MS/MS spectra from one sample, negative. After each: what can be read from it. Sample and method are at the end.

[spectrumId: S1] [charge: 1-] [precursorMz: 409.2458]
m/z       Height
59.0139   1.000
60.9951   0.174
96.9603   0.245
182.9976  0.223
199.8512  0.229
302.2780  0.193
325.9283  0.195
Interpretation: Tentative formulas, best first: C19H37O9-, score 0.33. It comes off at 14.1 min. Energy setting: 40.

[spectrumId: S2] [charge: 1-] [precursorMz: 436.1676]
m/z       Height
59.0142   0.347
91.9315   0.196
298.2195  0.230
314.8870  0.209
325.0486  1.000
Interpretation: Tentative formulas, best first: C18H32NO7P2-, score 0.14. It comes off at 13.6 min. Energy setting: 40.

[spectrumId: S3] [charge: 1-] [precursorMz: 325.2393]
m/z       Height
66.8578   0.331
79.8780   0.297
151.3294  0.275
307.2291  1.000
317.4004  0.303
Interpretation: The ion is C19H33O4-. This scan alone may not settle the call. It comes off at 12.7 min. Energy setting: 40.

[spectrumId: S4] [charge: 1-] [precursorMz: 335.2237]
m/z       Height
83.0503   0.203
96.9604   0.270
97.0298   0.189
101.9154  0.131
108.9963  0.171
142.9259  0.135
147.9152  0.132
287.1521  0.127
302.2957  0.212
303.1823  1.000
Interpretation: Ion formula probably C20H31O4-. The spectrum may be mixed. It comes off at 13.0 min. Energy setting: 40.

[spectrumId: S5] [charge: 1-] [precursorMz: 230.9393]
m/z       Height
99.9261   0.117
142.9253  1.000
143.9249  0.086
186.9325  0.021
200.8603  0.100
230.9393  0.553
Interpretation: Reads as inorganic or metal-containing ion. The spectrum may be mixed. It comes off at 13.9 min. Energy setting: 40.

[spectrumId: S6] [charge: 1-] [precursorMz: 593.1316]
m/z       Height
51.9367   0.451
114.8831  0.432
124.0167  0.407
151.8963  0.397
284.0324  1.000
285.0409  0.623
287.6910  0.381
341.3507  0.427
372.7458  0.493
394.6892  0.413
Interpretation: The ion is C30H25O13-. Much of the strong signal is not assigned to this ion. It comes off at 10.5 min. Energy setting: 40.

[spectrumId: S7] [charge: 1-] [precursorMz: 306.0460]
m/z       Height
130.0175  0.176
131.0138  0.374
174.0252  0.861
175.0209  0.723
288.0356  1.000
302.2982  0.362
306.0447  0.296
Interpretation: Precursor loses H2O to 288.0356. Tentative formulas, best first: C14H10ClFN3O2-, score 0.45. It comes off at 12.1 min. Energy setting: 40.

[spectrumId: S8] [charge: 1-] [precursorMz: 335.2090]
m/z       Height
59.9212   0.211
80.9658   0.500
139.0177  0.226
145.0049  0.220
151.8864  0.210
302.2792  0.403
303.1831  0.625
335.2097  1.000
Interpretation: Ion formula probably C16H31O7-. Another ion of the same compound would help confirm this. The spectrum may be mixed. It comes off at 12.2 min. Energy setting: 40.

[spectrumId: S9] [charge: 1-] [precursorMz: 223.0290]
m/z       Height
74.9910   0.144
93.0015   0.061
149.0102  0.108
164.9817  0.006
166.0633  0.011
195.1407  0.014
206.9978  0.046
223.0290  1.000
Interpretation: Tentative formulas, best first: C7H11O6S-, score 0.88. Top candidate: [M-H]- of C7H12O6S. Assuming C7H11O6S-: fragment formulas: 206.9978 C6H7O6S-, 149.0102 C4H5O6-, 93.0015 C2H5O2S-, 74.9910 C2H3OS-. It comes off at 12.2 min. Energy setting: 40.

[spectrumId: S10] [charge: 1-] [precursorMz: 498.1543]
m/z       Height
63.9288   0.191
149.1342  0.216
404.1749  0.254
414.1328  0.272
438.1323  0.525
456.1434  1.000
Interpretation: Precursor loses C2H2O to 456.1434, C2H4O2 to 438.1323. Tentative formulas, best first: C25H28N3O4S2-, score 0.64. Top candidate: [M-H]- of C25H29N3O4S2. Assuming C25H28N3O4S2-: fragments: 456.1434 C23H26N3O3S2-, 438.1323 C23H24N3O2S2-, 414.1328 C21H24N3O2S2-, 149.1342 C11H17-. It comes off at 13.3 min. Energy setting: 40.

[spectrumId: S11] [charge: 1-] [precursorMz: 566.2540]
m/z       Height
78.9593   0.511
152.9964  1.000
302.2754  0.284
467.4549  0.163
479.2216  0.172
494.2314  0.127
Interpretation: Tentative formulas, best first: C28H41NO9P-, score 0.82. Top candidate: [M-H]- of C28H42NO9P. Assuming C28H41NO9P-: fragment formulas: 494.2314 C25H37NO7P-, 479.2216 C25H36O7P-, 152.9964 C3H6O5P-, 78.9593 O3P-. It comes off at 14.0 min. Energy setting: 40.

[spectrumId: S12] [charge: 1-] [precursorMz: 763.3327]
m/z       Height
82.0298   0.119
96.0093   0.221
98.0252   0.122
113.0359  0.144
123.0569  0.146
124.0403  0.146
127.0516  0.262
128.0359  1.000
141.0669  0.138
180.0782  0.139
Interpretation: Not annotated. The spectrum may be mixed. It comes off at 9.6 min. Energy setting: 40.

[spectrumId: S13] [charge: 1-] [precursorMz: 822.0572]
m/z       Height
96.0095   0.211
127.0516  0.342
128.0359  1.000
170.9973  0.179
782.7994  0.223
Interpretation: No annotation. The spectrum may be mixed. It comes off at 9.6 min. Energy setting: 40.

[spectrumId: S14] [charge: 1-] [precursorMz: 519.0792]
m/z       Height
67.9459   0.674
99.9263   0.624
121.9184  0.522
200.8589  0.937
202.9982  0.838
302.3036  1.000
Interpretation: Ion formula probably C23H19O14-. Much of the strong signal is not assigned to this ion. It comes off at 13.6 min. Energy setting: 40.

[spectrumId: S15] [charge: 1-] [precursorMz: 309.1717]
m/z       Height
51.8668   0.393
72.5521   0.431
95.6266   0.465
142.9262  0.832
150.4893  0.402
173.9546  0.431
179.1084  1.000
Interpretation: The ion is C17H25O5-. Much of the strong signal is not assigned to this ion. The spectrum may be mixed. It comes off at 11.9 min. Energy setting: 40.

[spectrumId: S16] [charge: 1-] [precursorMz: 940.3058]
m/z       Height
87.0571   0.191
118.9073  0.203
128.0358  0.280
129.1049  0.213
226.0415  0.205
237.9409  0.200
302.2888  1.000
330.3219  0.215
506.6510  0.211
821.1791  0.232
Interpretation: Not annotated. The spectrum may be mixed. It comes off at 12.3 min. Energy setting: 40.

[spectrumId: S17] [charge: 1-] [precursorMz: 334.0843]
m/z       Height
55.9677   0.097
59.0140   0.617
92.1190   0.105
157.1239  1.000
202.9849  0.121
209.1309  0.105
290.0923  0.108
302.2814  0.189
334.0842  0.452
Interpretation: No confident match or formula. It comes off at 12.1 min. Energy setting: 40.

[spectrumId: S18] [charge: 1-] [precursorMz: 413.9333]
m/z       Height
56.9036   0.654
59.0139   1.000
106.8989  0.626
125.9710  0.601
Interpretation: Reads as inorganic or metal-containing ion. It comes off at 9.6 min. Energy setting: 40.

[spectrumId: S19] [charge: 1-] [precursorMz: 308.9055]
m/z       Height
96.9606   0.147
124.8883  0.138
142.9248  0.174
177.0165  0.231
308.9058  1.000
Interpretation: Reads as inorganic or metal-containing ion. The spectrum may be mixed. It comes off at 12.8 min. Energy setting: 40.

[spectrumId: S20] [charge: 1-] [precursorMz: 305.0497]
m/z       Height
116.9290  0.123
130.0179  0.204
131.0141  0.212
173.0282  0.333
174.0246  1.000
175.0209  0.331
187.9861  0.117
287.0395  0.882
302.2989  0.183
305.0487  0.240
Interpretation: Precursor loses H2O to 287.0395. Tentative formulas, best first: C18H10ClN2O-, score 0.56; C14H11FN2O3P-, score 0.33; C15H11ClFN2O2-, score 0.10. Top candidate: [M-H]- of C18H11ClN2O. It comes off at 12.5 min. Energy setting: 40.

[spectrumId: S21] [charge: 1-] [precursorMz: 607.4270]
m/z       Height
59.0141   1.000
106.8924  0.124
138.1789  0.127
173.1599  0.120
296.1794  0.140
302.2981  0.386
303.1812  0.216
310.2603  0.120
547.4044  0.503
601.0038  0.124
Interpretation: Precursor loses C2H4O2 to 547.4044. It comes off at 13.8 min. Energy setting: 40.

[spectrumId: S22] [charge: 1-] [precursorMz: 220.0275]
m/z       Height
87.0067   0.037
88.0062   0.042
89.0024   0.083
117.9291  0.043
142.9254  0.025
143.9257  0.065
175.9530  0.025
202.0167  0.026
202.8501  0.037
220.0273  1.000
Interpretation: Precursor loses H2O to 202.0167. It comes off at 11.6 min. Energy setting: 40.

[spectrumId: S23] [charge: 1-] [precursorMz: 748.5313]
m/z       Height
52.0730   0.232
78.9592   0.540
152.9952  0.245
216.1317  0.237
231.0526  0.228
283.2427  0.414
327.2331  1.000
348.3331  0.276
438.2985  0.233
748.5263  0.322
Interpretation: C43H75NO7P-; most likely C43H76NO7P as [M-H]-. No structure assigned. It comes off at 14.2 min. Energy setting: 40.

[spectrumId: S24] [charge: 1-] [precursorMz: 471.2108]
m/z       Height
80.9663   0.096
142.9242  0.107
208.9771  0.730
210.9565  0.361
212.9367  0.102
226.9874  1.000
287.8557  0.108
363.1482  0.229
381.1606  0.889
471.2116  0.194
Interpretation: Tentative formulas, best first: C23H36ClN2O4S-, score 0.13. It comes off at 14.3 min. Energy setting: 40.

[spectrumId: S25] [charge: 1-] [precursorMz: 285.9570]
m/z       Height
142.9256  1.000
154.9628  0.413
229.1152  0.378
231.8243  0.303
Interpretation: Reads as inorganic or metal-containing ion. The spectrum may be mixed. It comes off at 12.8 min. Energy setting: 40.

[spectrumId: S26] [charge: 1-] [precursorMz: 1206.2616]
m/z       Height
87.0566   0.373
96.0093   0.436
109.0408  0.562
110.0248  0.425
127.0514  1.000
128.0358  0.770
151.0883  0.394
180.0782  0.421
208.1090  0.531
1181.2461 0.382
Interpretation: No confident match or formula. The spectrum may be mixed. It comes off at 12.3 min. Energy setting: 40.

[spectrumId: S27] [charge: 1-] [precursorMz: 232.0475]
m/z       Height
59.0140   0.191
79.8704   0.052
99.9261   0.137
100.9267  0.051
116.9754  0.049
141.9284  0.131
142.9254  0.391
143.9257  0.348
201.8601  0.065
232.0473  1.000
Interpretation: Reads as inorganic or metal-containing ion. It comes off at 9.6 min. Energy setting: 40.

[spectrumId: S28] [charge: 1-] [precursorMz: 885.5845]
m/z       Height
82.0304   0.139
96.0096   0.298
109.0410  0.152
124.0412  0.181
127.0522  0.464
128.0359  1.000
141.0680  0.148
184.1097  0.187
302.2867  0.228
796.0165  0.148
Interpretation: No annotation. The spectrum may be mixed. It comes off at 9.7 min. Energy setting: 40.

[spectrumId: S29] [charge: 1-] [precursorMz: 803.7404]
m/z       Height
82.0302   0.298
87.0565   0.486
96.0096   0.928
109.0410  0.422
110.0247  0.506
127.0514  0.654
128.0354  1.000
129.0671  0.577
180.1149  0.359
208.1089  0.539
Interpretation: No confident match or formula. The spectrum may be mixed. It comes off at 12.3 min. Energy setting: 40.

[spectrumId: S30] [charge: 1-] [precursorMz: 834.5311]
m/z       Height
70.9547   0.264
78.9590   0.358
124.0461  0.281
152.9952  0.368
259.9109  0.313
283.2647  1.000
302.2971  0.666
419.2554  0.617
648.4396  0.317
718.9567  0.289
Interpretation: C46H77NO10P-; most likely C46H78NO10P as [M-H]-. No structure assigned. It comes off at 13.7 min. Energy setting: 40.

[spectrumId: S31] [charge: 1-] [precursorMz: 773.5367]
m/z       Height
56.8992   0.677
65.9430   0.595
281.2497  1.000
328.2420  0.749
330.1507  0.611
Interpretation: Likely the lipid PE O-40:8 (C45H76NO7P, [M-H]-). What was isolated is the M+1 isotope of that ion. It comes off at 13.9 min. Energy setting: 40.

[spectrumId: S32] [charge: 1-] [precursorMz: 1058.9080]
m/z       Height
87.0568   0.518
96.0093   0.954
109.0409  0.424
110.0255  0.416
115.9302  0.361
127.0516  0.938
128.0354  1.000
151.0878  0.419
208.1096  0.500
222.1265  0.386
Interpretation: Unassigned. The spectrum may be mixed. It comes off at 12.3 min. Energy setting: 40.

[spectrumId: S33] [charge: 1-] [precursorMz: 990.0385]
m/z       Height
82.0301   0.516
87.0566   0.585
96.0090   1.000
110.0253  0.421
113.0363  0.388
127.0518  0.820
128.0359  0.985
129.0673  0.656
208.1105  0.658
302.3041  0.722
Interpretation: No annotation. The spectrum may be mixed. It comes off at 12.3 min. Energy setting: 40.

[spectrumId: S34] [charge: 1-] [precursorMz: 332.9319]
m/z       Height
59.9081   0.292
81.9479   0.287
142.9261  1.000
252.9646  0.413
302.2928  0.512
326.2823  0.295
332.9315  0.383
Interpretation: Reads as inorganic or metal-containing ion. The spectrum may be mixed. It comes off at 12.8 min. Energy setting: 40.

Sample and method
Organism or sample type: Mus musculus
MS platform: Thermo Q Exactive HF hybrid Orbitrap
Study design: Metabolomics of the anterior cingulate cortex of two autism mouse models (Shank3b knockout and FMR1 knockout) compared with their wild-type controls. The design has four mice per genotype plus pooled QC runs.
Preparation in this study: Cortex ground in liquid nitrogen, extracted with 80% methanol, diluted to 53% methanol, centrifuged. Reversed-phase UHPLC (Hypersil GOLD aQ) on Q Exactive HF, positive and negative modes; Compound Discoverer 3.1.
Material: anterior cingulate cortex
Genotype: Shank3b knockout
Sample: sample source: Anterior Cingulate Cortex; treatment: KO
Project: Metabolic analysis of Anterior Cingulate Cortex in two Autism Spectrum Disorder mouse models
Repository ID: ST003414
